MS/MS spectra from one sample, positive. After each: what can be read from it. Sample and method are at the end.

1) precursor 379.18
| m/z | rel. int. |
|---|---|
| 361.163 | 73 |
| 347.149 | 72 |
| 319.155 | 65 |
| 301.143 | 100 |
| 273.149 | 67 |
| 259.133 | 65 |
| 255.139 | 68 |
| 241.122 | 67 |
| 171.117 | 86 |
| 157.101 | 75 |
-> Probably not a sample metabolite as such: calcium adduct ion, CaC16H34NO4Cl+. It comes off at 473 s.

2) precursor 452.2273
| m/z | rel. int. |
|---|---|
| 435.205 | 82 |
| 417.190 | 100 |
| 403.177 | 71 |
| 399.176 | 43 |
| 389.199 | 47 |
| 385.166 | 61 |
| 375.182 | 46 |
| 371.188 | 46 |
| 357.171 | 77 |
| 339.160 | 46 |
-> Unassigned. It comes off at 476 s.

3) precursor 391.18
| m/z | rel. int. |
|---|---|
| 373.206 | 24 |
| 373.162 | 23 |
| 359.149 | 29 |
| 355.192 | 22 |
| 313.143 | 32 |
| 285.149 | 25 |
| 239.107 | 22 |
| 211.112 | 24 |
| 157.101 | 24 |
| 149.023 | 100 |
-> Small ions: 157.101 C12H13+. It comes off at 476 s.

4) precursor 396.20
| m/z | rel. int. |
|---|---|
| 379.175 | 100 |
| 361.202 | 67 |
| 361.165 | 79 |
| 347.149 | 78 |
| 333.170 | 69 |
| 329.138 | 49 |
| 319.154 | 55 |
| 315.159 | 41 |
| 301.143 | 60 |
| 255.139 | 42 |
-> Not annotated. It comes off at 479 s.

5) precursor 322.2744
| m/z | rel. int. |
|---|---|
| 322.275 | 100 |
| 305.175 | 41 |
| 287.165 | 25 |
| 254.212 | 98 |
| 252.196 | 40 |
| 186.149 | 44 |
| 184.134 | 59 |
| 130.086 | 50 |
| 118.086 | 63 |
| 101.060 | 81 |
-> Small ions: 130.086 C6H12NO2+, 118.086 C5H12NO2+, 101.060 C5H9O2+. It comes off at 480 s.

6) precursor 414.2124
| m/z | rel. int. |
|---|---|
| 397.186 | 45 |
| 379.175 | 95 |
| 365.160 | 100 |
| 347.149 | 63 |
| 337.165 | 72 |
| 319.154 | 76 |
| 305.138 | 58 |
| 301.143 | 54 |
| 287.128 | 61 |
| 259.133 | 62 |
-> No annotation. It comes off at 481 s.

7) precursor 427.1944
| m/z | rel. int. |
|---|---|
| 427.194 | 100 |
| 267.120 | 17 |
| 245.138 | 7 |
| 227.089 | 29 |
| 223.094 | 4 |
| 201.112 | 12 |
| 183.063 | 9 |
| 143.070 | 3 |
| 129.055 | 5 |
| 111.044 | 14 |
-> Small ions: 143.070 C7H11O3+, 129.055 C6H9O3+, 111.044 C6H7O2+. It comes off at 485 s.

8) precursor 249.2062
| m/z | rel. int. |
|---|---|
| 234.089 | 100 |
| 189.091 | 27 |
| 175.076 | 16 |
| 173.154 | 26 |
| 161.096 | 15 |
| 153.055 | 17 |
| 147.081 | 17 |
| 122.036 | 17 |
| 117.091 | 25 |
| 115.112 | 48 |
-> Small ions: 173.154 C10H21O2+, 117.091 C6H13O2+, 115.112 C7H15O+. It comes off at 485 s.

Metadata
Source given for the study: environmental samples
Acquired on: Q Exactive
Run details: setting: coral reef, Moorea; extract: solid-phase extraction (PPL); material: reef seawater dissolved organic matter (PPL extract)
Dataset: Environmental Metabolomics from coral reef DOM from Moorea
